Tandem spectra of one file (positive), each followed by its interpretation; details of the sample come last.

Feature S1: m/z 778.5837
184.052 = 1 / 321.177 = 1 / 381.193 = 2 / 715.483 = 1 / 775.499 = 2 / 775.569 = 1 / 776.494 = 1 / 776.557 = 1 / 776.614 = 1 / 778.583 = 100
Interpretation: Best ion formula, uncertain: C43H81NNaO9+. Another ion of the same compound would help confirm this. It comes off at 594 s.

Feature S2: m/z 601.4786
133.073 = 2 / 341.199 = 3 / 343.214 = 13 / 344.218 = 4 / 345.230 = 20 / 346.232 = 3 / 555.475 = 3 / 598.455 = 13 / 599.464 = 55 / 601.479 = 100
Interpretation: Candidate ion formulas, none certain: C33H65N2O7+ (50% of fragment height). It comes off at 594 s.

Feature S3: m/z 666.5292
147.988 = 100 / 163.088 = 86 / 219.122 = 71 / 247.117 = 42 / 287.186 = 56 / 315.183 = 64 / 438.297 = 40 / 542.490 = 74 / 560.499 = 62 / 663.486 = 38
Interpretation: Unassigned. It comes off at 597 s.

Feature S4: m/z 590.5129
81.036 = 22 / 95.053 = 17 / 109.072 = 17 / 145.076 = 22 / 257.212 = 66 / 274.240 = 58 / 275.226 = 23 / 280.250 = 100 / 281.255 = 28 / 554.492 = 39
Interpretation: Neutral losses: 2 H2O to 554.492. Low-mass fragments fit 145.076 C9H9N2+. It comes off at 602 s.

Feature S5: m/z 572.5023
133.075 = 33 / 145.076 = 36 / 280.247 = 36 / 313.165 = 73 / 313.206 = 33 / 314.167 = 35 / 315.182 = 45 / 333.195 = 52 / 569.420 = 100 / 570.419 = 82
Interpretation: Low-mass fragments fit 145.076 C9H9N2+. It comes off at 605 s.

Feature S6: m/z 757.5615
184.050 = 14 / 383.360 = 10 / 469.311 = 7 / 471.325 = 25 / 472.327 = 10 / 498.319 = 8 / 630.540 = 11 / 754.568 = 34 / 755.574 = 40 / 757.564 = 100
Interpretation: No annotation. It comes off at 611 s.

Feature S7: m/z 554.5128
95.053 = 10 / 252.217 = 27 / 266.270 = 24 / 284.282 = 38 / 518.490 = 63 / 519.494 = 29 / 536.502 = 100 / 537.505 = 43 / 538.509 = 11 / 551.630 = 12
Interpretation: Neutral losses: H2O to 536.502, 2 H2O to 518.490. It comes off at 611 s.

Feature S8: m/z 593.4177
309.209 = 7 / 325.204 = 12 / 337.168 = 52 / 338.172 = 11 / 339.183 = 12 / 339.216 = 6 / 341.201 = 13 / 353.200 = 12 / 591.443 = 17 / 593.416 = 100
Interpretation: No annotation. It comes off at 625 s.

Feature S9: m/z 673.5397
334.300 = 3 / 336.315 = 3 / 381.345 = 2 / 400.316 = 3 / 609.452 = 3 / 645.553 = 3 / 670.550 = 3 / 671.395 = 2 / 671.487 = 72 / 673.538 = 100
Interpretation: Best ion formula, uncertain: C42H73O6+. A better scan would help confirm this. It comes off at 632 s.

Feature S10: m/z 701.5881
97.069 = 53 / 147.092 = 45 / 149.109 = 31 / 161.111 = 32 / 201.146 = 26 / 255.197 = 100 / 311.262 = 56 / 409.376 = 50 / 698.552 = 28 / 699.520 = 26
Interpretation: No confident match or formula. It comes off at 638 s.

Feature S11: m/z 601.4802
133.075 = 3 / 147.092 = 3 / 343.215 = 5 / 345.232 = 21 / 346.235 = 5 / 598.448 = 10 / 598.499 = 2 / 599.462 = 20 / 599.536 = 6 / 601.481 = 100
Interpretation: Unassigned. It comes off at 642 s.

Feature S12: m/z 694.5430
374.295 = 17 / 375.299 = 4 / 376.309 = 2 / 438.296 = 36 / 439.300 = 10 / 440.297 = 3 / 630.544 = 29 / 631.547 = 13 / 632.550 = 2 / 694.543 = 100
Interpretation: Reads as inorganic or metal-containing ion. A better scan would help confirm this. It comes off at 644 s.

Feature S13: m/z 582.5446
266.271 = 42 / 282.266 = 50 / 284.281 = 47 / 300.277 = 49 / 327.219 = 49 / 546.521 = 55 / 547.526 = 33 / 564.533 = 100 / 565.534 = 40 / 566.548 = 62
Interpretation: Neutral losses: H2O to 564.533, 2 H2O to 546.521. It comes off at 649 s.

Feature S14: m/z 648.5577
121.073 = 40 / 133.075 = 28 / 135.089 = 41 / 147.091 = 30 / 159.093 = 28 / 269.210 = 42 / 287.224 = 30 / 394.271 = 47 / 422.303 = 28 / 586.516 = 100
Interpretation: No annotation. It comes off at 654 s.

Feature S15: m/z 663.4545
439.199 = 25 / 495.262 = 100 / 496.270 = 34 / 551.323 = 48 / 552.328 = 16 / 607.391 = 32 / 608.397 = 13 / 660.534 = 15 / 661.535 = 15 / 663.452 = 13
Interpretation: Ion formula C42H64O4P+; adduct and structure open. A better scan would help confirm this. It comes off at 664 s.

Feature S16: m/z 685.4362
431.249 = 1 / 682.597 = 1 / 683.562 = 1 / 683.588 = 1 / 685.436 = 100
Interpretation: Ion formula C42H63NaO4P+; adduct and structure open. Another ion of the same compound would help confirm this. It comes off at 665 s.

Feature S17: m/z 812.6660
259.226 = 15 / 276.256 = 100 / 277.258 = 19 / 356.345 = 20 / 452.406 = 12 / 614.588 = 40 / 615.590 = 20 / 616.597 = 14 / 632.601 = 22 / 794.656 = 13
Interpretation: Best ion formula, uncertain: C47H90NO9+. It comes off at 672 s.

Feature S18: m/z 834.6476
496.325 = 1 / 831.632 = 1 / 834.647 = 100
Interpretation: Tentatively the lipid HexCer 41:2;O3 (C47H89NO9, [M+Na]+). Another ion of the same compound would help confirm this. It comes off at 673 s.

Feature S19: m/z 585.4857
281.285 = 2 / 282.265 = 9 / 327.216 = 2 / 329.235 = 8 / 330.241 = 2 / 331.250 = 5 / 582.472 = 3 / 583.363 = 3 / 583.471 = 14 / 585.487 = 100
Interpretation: Not annotated. It comes off at 677 s.

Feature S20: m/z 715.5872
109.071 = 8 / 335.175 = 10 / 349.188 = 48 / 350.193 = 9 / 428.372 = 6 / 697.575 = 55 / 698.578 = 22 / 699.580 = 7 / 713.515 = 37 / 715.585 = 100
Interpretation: Best ion formula, uncertain: C45H79O6+. A better scan would help confirm this. It comes off at 688 s.

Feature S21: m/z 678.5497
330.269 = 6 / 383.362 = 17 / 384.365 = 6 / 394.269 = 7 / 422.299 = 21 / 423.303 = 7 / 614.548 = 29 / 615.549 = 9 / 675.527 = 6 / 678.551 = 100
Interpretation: No annotation. It comes off at 724 s.

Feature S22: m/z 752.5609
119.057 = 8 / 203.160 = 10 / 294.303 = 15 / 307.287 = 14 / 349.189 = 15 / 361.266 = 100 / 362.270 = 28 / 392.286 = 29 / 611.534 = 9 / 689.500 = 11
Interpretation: Best ion formula, uncertain: C43H79NO7P+. A better scan would help confirm this. It comes off at 730 s.

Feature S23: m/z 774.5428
120.937 = 33 / 163.985 = 59 / 184.052 = 57 / 463.218 = 19 / 633.522 = 40 / 634.527 = 23 / 731.500 = 93 C41H73NaO7P+ / 732.503 = 38 / 733.506 = 16 / 774.544 = 100 C43H78NNaO7P+ precursor
Interpretation: Best ion formula, uncertain: C43H78NNaO7P+. Another ion of the same compound would help confirm this. It comes off at 731 s.

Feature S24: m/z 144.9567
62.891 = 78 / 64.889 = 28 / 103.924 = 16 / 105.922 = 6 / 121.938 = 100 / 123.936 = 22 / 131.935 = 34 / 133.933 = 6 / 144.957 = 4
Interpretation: Reads as inorganic or metal-containing ion. It comes off at 732 s.

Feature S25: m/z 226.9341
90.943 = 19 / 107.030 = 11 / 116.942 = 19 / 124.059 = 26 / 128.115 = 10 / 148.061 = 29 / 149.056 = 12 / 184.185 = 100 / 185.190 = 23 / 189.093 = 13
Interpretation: Reads as inorganic or metal-containing ion. A better scan would help confirm this. It comes off at 734 s.

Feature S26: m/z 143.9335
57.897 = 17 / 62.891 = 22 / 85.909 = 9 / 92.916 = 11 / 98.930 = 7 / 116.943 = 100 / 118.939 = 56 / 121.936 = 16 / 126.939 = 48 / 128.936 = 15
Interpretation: Reads as inorganic or metal-containing ion. It comes off at 737 s.

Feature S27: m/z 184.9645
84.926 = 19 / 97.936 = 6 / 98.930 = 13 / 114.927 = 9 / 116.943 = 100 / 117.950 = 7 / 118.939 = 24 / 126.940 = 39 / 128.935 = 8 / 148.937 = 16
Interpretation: Reads as inorganic or metal-containing ion. It comes off at 739 s.

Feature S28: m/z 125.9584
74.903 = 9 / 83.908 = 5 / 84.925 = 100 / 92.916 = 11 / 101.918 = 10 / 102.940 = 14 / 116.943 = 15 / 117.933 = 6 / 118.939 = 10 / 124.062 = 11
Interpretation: Reads as inorganic or metal-containing ion. It comes off at 740 s.

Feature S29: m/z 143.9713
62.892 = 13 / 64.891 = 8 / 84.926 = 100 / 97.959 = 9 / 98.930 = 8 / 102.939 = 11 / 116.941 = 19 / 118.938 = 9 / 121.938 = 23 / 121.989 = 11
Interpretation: Reads as inorganic or metal-containing ion. It comes off at 740 s.

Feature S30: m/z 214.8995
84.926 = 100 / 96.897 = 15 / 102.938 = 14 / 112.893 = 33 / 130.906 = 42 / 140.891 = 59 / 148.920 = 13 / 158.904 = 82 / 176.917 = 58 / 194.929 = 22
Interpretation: Reads as inorganic or metal-containing ion. It comes off at 741 s.

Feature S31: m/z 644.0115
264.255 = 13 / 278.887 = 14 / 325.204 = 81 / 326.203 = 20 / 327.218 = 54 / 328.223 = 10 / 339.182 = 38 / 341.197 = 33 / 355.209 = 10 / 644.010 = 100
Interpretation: Reads as inorganic or metal-containing ion. A better scan would help confirm this. It comes off at 750 s.

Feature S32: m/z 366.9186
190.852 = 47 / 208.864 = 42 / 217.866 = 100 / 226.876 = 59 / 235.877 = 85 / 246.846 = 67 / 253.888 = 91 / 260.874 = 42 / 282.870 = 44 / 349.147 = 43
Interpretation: Reads as inorganic or metal-containing ion. It comes off at 751 s.

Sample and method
Source: Sarcophyton glaucum
Instrument: maXis
Preparation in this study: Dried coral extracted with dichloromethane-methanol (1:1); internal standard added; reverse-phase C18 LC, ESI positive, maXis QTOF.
Sample metadata: method: C18 reverse phase, ESI positive, maXis; latitude and longitude as deposited: 7.18 N, 134.36 E; extract: dichloromethane-methanol (1:1); genotype: clade F; material: soft coral tissue, dried
Data set: Sarcophyton coral samples from Palau
